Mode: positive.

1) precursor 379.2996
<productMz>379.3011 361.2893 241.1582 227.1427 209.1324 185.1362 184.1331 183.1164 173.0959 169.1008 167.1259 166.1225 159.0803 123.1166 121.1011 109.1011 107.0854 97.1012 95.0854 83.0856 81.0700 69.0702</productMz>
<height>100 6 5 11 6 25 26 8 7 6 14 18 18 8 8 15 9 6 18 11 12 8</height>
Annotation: Best ion formula, uncertain: C27H39O+. RT = 7.5 min.
Assigned peaks: m/z 69.0702 C5H9+; m/z 81.0700 C6H9+; m/z 83.0856 C6H11+; m/z 95.0854 C7H11+; m/z 97.1012 C7H13+; m/z 107.0854 C8H11+; m/z 109.1011 C8H13+; m/z 159.0803 C11H11O+; m/z 169.1008 C13H13+; m/z 173.0959 C12H13O+; m/z 183.1164 C14H15+; m/z 209.1324 C16H17+; m/z 227.1427 C16H19O+; m/z 241.1582 C17H21O+; m/z 361.2893 C27H37+; m/z 379.3011 precursor

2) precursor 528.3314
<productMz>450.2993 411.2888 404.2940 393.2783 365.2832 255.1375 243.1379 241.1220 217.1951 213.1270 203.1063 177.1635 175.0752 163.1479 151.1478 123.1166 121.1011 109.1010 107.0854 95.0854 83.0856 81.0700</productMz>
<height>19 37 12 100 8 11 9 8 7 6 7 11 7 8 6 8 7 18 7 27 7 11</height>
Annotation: C31H46NO6+; most likely C31H45NO6 as [M+H]+. No structure assigned. RT = 7.5 min.
Assigned peaks: m/z 81.0700 C6H9+; m/z 83.0856 C6H11+; m/z 95.0854 C7H11+; m/z 107.0854 C8H11+; m/z 109.1010 C8H13+; m/z 151.1478 C11H19+; m/z 163.1479 C12H19+; m/z 175.0752 C11H11O2+; m/z 177.1635 C13H21+; m/z 203.1063 C13H15O2+; m/z 213.1270 C15H17O+; m/z 217.1951 C16H25+; m/z 241.1220 C16H17O2+; m/z 243.1379 C16H19O2+; m/z 255.1375 C17H19O2+; m/z 365.2832 C26H37O+; m/z 393.2783 C27H37O2+; m/z 404.2940 C28H38NO+; m/z 411.2888 C27H39O3+; m/z 450.2993 C29H40NO3+

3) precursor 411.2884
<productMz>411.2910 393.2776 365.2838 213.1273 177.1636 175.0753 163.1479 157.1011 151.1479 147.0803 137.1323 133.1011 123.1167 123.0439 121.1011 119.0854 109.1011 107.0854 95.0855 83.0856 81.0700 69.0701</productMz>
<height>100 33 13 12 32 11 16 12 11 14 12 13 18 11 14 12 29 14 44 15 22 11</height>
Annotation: Best ion formula, uncertain: C27H39O3+. This scan alone may not settle the call. RT = 7.5 min.
Assigned peaks: m/z 69.0701 C5H9+; m/z 81.0700 C6H9+; m/z 83.0856 C6H11+; m/z 95.0855 C7H11+; m/z 107.0854 C8H11+; m/z 109.1011 C8H13+; m/z 119.0854 C9H11+; m/z 123.0439 C7H7O2+; m/z 137.1323 C10H17+; m/z 147.0803 C10H11O+; m/z 151.1479 C11H19+; m/z 157.1011 C12H13+; m/z 163.1479 C12H19+; m/z 175.0753 C11H11O2+; m/z 177.1636 C13H21+; m/z 213.1273 C15H17O+; m/z 365.2838 C26H37O+; m/z 393.2776 C27H37O2+; m/z 411.2910 precursor

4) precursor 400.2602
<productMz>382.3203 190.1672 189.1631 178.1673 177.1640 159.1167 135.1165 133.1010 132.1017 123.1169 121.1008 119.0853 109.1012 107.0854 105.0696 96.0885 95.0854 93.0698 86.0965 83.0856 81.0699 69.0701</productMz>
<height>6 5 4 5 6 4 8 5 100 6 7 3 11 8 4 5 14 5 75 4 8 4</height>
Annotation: Best ion formula, uncertain: C26H35NNaO+. Another ion of the same compound would help confirm this. RT = 7.6 min.
Assigned peaks: m/z 81.0699 C6H9+; m/z 83.0856 C6H11+; m/z 86.0965 C5H12N+; m/z 93.0698 C7H9+; m/z 95.0854 C7H11+; m/z 107.0854 C8H11+; m/z 109.1012 C8H13+; m/z 177.1640 C13H21+; m/z 189.1631 C14H21+

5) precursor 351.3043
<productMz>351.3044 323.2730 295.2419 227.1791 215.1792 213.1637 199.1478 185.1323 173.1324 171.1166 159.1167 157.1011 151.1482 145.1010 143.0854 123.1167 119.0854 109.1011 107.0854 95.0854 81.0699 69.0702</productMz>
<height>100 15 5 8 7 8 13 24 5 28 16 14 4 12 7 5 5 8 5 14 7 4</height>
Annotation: Best ion formula, uncertain: C26H39+. RT = 7.6 min.
Assigned peaks: m/z 69.0702 C5H9+; m/z 81.0699 C6H9+; m/z 95.0854 C7H11+; m/z 107.0854 C8H11+; m/z 109.1011 C8H13+; m/z 119.0854 C9H11+; m/z 143.0854 C11H11+; m/z 145.1010 C11H13+; m/z 151.1482 C11H19+; m/z 157.1011 C12H13+; m/z 159.1167 C12H15+; m/z 171.1166 C13H15+; m/z 173.1324 C13H17+; m/z 185.1323 C14H17+; m/z 199.1478 C15H19+; m/z 213.1637 C16H21+; m/z 215.1792 C16H23+; m/z 227.1791 C17H23+; m/z 295.2419 C22H31+; m/z 323.2730 C24H35+; m/z 351.3044 precursor

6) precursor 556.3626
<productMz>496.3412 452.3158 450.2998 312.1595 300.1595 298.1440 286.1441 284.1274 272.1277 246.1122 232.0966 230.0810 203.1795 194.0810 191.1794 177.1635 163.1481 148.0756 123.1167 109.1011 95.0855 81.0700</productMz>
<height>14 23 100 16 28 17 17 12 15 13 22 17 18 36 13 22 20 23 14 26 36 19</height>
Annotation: Best ion formula, uncertain: C33H50NO6+. RT = 7.6 min.
Assigned peaks: m/z 81.0700 C6H9+; m/z 95.0855 C7H11+; m/z 109.1011 C8H13+; m/z 148.0756 C9H10NO+; m/z 163.1481 C12H19+; m/z 177.1635 C13H21+; m/z 191.1794 C14H23+; m/z 194.0810 C10H12NO3+; m/z 203.1795 C15H23+; m/z 230.0810 C13H12NO3+; m/z 232.0966 C13H14NO3+; m/z 246.1122 C14H16NO3+; m/z 272.1277 C16H18NO3+; m/z 284.1274 C17H18NO3+; m/z 286.1441 C17H20NO3+; m/z 298.1440 C18H20NO3+; m/z 300.1595 C18H22NO3+; m/z 312.1595 C19H22NO3+; m/z 450.2998 C29H40NO3+; m/z 452.3158 C29H42NO3+; m/z 496.3412 C31H46NO4+

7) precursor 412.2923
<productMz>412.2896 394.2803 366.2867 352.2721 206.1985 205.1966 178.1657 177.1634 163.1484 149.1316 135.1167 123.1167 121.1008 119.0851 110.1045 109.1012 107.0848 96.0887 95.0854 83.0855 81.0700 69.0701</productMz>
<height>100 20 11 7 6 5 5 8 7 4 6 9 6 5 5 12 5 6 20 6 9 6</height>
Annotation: Best ion formula, uncertain: C27H39O3+. What was isolated is the M+1 isotope of that ion. RT = 7.7 min

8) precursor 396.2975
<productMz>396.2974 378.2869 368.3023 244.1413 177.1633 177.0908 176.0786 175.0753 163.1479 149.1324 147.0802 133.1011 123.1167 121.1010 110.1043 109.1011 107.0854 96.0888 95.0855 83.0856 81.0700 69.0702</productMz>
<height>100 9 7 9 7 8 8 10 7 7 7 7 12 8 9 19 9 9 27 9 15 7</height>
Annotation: Best ion formula, uncertain: C27H39O2+. What was isolated is the M+1 isotope of that ion. RT = 7.7 min

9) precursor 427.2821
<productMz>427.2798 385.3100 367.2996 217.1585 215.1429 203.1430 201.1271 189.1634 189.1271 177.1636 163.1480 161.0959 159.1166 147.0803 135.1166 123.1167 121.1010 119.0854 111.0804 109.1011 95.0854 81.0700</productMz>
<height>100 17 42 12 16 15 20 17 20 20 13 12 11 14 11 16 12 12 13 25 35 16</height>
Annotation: The ion is C25H40NaO4+. Another ion of the same compound would help confirm this. RT = 7.7 min.
Assigned peaks: m/z 81.0700 C6H9+; m/z 95.0854 C7H11+; m/z 109.1011 C8H13+; m/z 111.0804 C7H11O+; m/z 119.0854 C9H11+; m/z 147.0803 C10H11O+; m/z 159.1166 C12H15+; m/z 161.0959 C11H13O+; m/z 163.1480 C12H19+; m/z 177.1636 C13H21+; m/z 189.1271 C13H17O+; m/z 189.1634 C14H21+; m/z 201.1271 C14H17O+; m/z 203.1430 C14H19O+; m/z 215.1429 C15H19O+; m/z 217.1585 C15H21O+; m/z 427.2798 precursor

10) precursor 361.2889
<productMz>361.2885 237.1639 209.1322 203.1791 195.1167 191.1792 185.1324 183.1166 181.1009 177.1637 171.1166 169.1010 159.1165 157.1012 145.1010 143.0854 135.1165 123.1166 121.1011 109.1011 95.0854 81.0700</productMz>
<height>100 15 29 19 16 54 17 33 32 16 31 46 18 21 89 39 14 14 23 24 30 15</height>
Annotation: Formula candidates: C27H37+, score 0.89. Under C27H37+: peaks explained: 237.1639 C18H21+, 209.1322 C16H17+, 203.1791 C15H23+, 195.1167 C15H15+, 191.1792 C14H23+, 185.1324 C14H17+, 183.1166 C14H15+, 181.1009 C14H13+, 177.1637 C13H21+, 171.1166 C13H15+, 169.1010 C13H13+, 159.1165 C12H15+, 157.1012 C12H13+, 145.1010 C11H13+, 143.0854 C11H11+, 109.1011 C8H13+, 95.0854 C7H11+, 81.0700 C6H9+. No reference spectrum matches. RT = 7.7 min

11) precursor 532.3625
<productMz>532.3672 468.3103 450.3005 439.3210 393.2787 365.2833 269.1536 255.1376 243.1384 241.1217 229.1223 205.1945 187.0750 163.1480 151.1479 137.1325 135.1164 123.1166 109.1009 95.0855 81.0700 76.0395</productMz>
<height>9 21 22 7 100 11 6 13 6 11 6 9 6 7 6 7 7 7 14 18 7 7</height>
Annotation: Small ions: 163.1480 C12H19+, 151.1479 C11H19+, 137.1325 C10H17+, 109.1009 C8H13+, 95.0855 C7H11+, 81.0700 C6H9+, 76.0395 C2H6NO2+. Formula: undetermined. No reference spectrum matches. RT = 7.8 min

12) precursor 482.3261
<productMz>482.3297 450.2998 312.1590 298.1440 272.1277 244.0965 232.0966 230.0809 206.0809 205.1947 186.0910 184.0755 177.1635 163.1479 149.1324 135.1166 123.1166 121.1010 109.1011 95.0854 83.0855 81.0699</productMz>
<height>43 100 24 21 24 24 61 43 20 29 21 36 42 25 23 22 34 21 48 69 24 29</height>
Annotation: Mass differences fit CH4O to 450.2998. Formula candidates: C30H44NO4+, score 0.89. The first would be C30H43NO4 as [M+H]+. Under C30H44NO4+: main product ions: 450.2998 C29H40NO3+, 312.1590 C19H22NO3+, 298.1440 C18H20NO3+, 272.1277 C16H18NO3+, 244.0965 C14H14NO3+, 232.0966 C13H14NO3+, 230.0809 C13H12NO3+, 206.0809 C11H12NO3+, 205.1947 C15H25+, 186.0910 C12H12NO+, 184.0755 C12H10NO+, 177.1635 C13H21+, 163.1479 C12H19+, 149.1324 C11H17+, 109.1011 C8H13+, 95.0854 C7H11+, 83.0855 C6H11+, 81.0699 C6H9+. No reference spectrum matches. RT = 7.8 min

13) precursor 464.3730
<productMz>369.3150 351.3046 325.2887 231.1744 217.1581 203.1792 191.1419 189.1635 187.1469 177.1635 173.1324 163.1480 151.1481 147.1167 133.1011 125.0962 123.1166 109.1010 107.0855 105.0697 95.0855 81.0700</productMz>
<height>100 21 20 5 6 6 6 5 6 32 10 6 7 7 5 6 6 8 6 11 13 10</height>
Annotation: [M+NH4]+ of C28H46O4; a weak lead is CCC1(C)CCCC2(C)C1CCC1(C)C3CC(O)C(C(C)=O)CC3(C)C(OC(C)=O)CC21 or something close to it. RT = 7.8 min.
Candidates for C28H46O4 [M+NH4]+, with the chance of each: 26% CCC1(C)CCCC2(C)C1CCC1(C)C3CC(O)C(C(C)=O)CC3(C)C(OC(C)=O)CC21; 74% something else
Assigned peaks: m/z 81.0700 C6H9+; m/z 95.0855 C7H11+; m/z 105.0697 C8H9+; m/z 107.0855 C8H11+; m/z 109.1010 C8H13+; m/z 125.0962 C8H13O+; m/z 147.1167 C11H15+; m/z 151.1481 C11H19+; m/z 163.1480 C12H19+; m/z 173.1324 C13H17+; m/z 177.1635 C13H21+; m/z 189.1635 C14H21+; m/z 203.1792 C15H23+; m/z 217.1581 C15H21O+; m/z 231.1744 C16H23O+; m/z 351.3046 C26H39+; m/z 369.3150 C26H41O+

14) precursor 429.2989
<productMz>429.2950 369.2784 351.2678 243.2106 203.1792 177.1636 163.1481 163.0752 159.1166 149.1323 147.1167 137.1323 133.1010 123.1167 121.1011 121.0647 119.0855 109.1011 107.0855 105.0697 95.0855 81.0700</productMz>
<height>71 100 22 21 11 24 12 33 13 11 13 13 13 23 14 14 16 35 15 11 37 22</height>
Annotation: Mass differences fit C2H4O2 to 369.2784. Formula candidates: C27H41O4+, score 0.84; C25H42NaO4+, score 0.13. Under C27H41O4+: fragments: 369.2784 C25H37O2+, 351.2678 C25H35O+, 243.2106 C18H27+, 203.1792 C15H23+, 177.1636 C13H21+, 163.1481 C12H19+, 163.0752 C10H11O2+, 159.1166 C12H15+, 149.1323 C11H17+, 147.1167 C11H15+, 137.1323 C10H17+, 121.0647 C8H9O+, 119.0855 C9H11+, 109.1011 C8H13+, 107.0855 C8H11+, 105.0697 C8H9+, 95.0855 C7H11+, 81.0700 C6H9+. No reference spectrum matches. RT = 7.8 min

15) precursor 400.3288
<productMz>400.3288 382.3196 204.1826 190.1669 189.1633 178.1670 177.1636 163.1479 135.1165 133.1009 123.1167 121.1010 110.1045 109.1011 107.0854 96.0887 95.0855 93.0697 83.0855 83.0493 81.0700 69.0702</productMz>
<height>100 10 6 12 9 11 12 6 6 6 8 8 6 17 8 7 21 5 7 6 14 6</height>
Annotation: C27H43O2+; most likely C27H42O2 as [M+H]+. No structure assigned. What was isolated is the M+1 isotope of that ion. RT = 7.8 min

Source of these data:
Source given for the study: environmental samples
MS platform: Q Exactive
Preparation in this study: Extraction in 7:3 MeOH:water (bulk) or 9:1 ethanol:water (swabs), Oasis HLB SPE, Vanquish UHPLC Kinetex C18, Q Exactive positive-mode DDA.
Method: C18 reversed-phase, positive mode, Q Exactive DDA
Dataset: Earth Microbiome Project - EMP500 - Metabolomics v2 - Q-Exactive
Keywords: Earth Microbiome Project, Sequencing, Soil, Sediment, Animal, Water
